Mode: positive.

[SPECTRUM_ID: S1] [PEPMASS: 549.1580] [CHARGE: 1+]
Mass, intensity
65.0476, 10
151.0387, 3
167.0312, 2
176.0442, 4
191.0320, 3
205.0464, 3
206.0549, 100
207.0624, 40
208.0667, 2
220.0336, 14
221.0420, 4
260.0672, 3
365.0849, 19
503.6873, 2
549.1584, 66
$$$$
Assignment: No confident formula. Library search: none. It comes off at 112 s.

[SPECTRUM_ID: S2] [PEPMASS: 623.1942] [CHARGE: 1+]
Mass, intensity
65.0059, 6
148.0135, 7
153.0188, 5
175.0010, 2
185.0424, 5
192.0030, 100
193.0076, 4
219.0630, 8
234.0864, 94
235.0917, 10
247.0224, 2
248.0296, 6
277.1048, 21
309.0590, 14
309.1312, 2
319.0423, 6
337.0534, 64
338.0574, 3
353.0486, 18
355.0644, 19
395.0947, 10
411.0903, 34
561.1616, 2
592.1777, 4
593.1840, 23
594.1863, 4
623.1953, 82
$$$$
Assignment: No confident formula. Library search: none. It comes off at 115 s.

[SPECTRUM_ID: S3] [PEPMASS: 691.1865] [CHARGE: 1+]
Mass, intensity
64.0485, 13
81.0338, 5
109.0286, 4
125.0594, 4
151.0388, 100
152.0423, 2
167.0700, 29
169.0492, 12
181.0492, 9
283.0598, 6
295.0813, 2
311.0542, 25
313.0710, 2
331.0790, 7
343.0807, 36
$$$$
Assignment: No confident formula. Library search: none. It comes off at 116 s.

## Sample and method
Source: Euphorbiaceae
Instrument: Q-Exactive Plus
Preparation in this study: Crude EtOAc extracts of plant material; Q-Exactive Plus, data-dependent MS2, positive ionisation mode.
Extract: ethyl acetate
Method: Q-Exactive Plus, ddMS2, positive mode
Setting: New Caledonia
Material: plant crude extract
Study: New Caledonian Euphorbiaceae part1
Tags: euphorbiaceae, new-caledonia
MassIVE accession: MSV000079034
